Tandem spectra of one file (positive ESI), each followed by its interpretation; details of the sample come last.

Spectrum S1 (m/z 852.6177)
85.066: I = 5; 99.083: I = 4; 133.077: I = 3; 141.138: I = 5; 155.156: I = 3; 184.053: I = 30; 309.304: I = 3; 425.294: I = 4; 428.308: I = 10; 665.582: I = 5 (C38H82O6P+); 667.602: I = 100 (C45H79O3+); 668.609: I = 57 (C41H83NO3P+); 669.613: I = 15; 670.606: I = 4; 765.432: I = 4; 850.590: I = 3
Which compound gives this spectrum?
Tentative composition C48H87NO9P+. (p = 0.52). Observed at 465 s.

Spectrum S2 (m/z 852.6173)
71.047: I = 4; 85.066: I = 3; 127.119: I = 4; 169.174: I = 3; 184.051: I = 26 (C12H8O2+•); 197.204: I = 4; 425.296: I = 4; 428.310: I = 7; 665.588: I = 4; 667.604: I = 100 (C45H79O3+); 668.609: I = 46; 669.607: I = 14; 765.422: I = 4; 849.597: I = 7; 850.588: I = 3; 850.666: I = 4
What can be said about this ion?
Tentative composition C48H87NO9P+. (p = 0.52). Observed at 466 s.

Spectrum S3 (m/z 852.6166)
71.048: I = 5 (C4H7O+); 85.066: I = 9; 104.074: I = 4; 113.103: I = 5; 141.136: I = 4; 184.051: I = 36; 203.157: I = 3; 253.273: I = 4; 323.256: I = 3; 425.295: I = 5; 426.303: I = 5; 428.311: I = 10; 429.312: I = 4; 665.589: I = 4; 667.604: I = 100 (C45H79O3+); 668.609: I = 48; 669.611: I = 11; 725.384: I = 5; 849.600: I = 9; 850.600: I = 6; 850.676: I = 4
What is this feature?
Tentative composition C48H87NO9P+. (p = 0.52). Observed at 469 s.

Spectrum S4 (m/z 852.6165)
85.065: I = 6 (C5H9O+); 86.069: I = 3; 141.137: I = 7; 169.171: I = 5; 184.052: I = 26; 309.305: I = 3; 327.319: I = 5; 425.292: I = 4; 428.313: I = 8 (C20H47NO6P+); 429.315: I = 3; 447.211: I = 4; 667.604: I = 100 (C45H79O3+); 668.606: I = 57; 669.608: I = 16; 685.364: I = 4; 849.601: I = 5
Which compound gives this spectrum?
Tentative composition C48H87NO9P+. (p = 0.52). Observed at 471 s.

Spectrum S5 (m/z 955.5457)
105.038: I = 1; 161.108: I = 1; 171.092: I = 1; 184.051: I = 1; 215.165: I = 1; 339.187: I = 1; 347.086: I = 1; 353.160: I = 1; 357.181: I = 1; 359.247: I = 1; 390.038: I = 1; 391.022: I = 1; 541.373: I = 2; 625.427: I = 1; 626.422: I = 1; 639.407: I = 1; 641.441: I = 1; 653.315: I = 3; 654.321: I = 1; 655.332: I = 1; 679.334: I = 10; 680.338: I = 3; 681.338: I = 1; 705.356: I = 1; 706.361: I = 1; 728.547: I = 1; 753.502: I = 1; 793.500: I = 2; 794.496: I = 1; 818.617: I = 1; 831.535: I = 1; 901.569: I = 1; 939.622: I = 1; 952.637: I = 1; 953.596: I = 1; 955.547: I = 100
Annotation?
Small ions: 171.092 C11H11N2+, 161.108 C10H13N2+. No confident formula. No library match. Observed at 479 s.

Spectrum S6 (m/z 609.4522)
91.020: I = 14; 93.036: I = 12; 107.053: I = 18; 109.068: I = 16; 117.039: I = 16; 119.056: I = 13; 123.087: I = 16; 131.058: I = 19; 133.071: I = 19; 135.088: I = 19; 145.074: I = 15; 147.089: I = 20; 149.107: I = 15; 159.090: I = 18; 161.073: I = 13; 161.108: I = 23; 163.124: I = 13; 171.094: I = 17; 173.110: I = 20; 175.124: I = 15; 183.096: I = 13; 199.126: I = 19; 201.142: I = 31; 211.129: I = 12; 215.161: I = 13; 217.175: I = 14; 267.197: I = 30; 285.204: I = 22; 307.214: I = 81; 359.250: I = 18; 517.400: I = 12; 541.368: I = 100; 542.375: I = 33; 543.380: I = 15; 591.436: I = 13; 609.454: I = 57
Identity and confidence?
Small ions: 149.107 C9H13N2+. No confident formula. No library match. Observed at 481 s.

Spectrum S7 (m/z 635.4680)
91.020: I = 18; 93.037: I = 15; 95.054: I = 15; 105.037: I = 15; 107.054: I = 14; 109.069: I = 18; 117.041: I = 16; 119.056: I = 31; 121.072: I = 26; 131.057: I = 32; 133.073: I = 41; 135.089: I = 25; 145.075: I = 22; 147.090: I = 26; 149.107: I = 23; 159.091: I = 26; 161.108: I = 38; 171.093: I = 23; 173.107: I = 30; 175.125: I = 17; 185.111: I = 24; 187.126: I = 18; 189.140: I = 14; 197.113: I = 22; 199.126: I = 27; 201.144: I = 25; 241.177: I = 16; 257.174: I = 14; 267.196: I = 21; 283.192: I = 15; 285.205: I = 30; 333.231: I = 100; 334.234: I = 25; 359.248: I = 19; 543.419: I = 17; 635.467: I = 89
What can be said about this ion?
Small ions: 173.107 C11H13N2+. No confident formula. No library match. Observed at 493 s.

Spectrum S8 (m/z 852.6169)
85.066: I = 9 (C5H9O+); 99.084: I = 5; 113.101: I = 5; 127.118: I = 5; 155.156: I = 4; 184.051: I = 30; 253.273: I = 6; 425.299: I = 4; 428.307: I = 8; 665.588: I = 6 (C45H77O3+); 667.603: I = 100 (C45H79O3+); 668.607: I = 59; 669.609: I = 10; 849.594: I = 5; 850.672: I = 3
What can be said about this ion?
Tentative composition C48H87NO9P+. (p = 0.52). Observed at 500 s.

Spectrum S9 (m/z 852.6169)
85.065: I = 5 (C5H9O+); 99.085: I = 4; 113.102: I = 3; 169.173: I = 3; 183.190: I = 3; 184.051: I = 24 (C12H8O2+•); 309.305: I = 3; 425.290: I = 3; 428.306: I = 7; 429.311: I = 4; 665.583: I = 5 (C38H82O6P+); 667.603: I = 100 (C45H79O3+); 668.606: I = 57; 669.610: I = 15
Identity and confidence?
Tentative composition C48H87NO9P+. (p = 0.52). Observed at 502 s.

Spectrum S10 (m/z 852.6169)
71.048: I = 4; 85.066: I = 6 (C5H9O+); 113.102: I = 4; 127.118: I = 5; 141.136: I = 4; 155.151: I = 3; 183.188: I = 3; 184.051: I = 32; 185.054: I = 3; 253.274: I = 4; 425.299: I = 4; 428.311: I = 8; 429.311: I = 3; 665.592: I = 3; 667.603: I = 100 (C45H79O3+); 668.607: I = 55; 669.611: I = 11; 849.578: I = 3
Annotation?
Tentative composition C48H87NO9P+. (p = 0.52). Observed at 503 s.

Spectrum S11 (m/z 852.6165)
71.049: I = 3; 85.066: I = 11; 99.083: I = 5; 113.101: I = 4; 127.120: I = 4; 141.137: I = 4; 155.156: I = 5; 169.171: I = 4; 183.187: I = 4; 184.051: I = 37 (C12H8O2+•); 253.274: I = 3; 367.308: I = 5; 425.298: I = 4; 428.309: I = 6; 665.583: I = 5 (C38H82O6P+); 667.603: I = 100 (C45H79O3+); 668.604: I = 59; 669.608: I = 12; 670.616: I = 4; 671.525: I = 8 (C42H71O6+)
What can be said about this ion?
Tentative composition C48H87NO9P+. (p = 0.52). Observed at 506 s.

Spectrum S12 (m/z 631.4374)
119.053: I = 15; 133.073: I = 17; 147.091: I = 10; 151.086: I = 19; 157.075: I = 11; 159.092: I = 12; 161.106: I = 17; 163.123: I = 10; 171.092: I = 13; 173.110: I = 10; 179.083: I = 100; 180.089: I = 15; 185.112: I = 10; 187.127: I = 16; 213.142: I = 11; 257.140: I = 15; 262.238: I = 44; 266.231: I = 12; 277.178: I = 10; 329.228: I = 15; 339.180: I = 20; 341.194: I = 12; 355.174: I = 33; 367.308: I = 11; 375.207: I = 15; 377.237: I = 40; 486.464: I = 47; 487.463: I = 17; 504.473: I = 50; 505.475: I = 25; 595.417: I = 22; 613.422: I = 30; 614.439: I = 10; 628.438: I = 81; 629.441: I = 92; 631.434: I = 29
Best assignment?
Losses from the precursor: 2 H2O to 595.417. Small ions: 171.092 C11H11N2+, 163.123 C10H15N2+, 159.092 C10H11N2+, 147.091 C9H11N2+. No confident formula. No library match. Observed at 507 s.

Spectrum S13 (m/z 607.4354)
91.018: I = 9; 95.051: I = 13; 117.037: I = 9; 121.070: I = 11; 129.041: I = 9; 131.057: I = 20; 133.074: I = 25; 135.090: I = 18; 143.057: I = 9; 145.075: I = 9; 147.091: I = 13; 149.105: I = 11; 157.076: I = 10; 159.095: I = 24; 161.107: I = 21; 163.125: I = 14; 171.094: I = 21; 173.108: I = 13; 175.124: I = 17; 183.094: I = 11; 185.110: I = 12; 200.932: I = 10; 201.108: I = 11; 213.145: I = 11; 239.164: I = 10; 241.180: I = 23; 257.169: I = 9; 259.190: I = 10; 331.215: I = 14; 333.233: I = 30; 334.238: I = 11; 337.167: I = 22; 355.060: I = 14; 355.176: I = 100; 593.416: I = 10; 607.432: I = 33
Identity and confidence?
Small ions: 173.108 C11H13N2+, 161.107 C10H13N2+, 157.076 C10H9N2+. No confident formula. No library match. Observed at 513 s.

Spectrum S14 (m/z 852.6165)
85.066: I = 8; 127.119: I = 3; 141.135: I = 4; 169.171: I = 5; 184.051: I = 26 (C12H8O2+•); 309.304: I = 3; 428.310: I = 8; 429.312: I = 3; 665.589: I = 8 (C45H77O3+); 666.592: I = 4; 667.604: I = 100 (C45H79O3+); 668.606: I = 59; 669.612: I = 15; 670.613: I = 4; 687.483: I = 17; 688.489: I = 6
Identity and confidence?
Tentative composition C48H87NO9P+. (p = 0.52). Observed at 536 s.

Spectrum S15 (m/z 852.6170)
71.047: I = 4; 85.067: I = 5; 99.084: I = 7; 113.101: I = 6; 127.119: I = 4; 141.136: I = 4; 155.154: I = 5; 183.189: I = 3; 184.051: I = 25; 253.272: I = 4; 309.300: I = 4; 428.308: I = 7; 665.588: I = 6 (C45H77O3+); 666.591: I = 4; 667.605: I = 100; 668.606: I = 52; 669.606: I = 10; 687.485: I = 19; 688.484: I = 5
Annotation?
Tentative composition C48H87NO9P+. (p = 0.52). Observed at 538 s.

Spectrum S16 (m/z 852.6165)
71.048: I = 3; 85.066: I = 6; 99.085: I = 3; 113.101: I = 4; 127.120: I = 3; 141.137: I = 6; 155.155: I = 3; 183.188: I = 3; 184.051: I = 28 (C12H8O2+•); 185.053: I = 3; 253.274: I = 4; 428.312: I = 8; 665.584: I = 7; 666.588: I = 5; 667.604: I = 100 (C45H79O3+); 668.609: I = 47; 669.612: I = 15; 687.482: I = 23; 688.490: I = 8 (C37H71NO8P+); 849.591: I = 3; 850.690: I = 4
What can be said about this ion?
Tentative composition C48H87NO9P+. (p = 0.52). Observed at 539 s.

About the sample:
Organism or sample type: Sarcophyton glaucum
Acquired on: maXis
Run details: genotype: clade F; latitude and longitude as deposited: 7.18 N, 134.36 E; extract: dichloromethane-methanol (1:1); method: C18 reverse phase, ESI positive, maXis; material: soft coral tissue, dried
Study: Sarcophyton coral samples from Palau
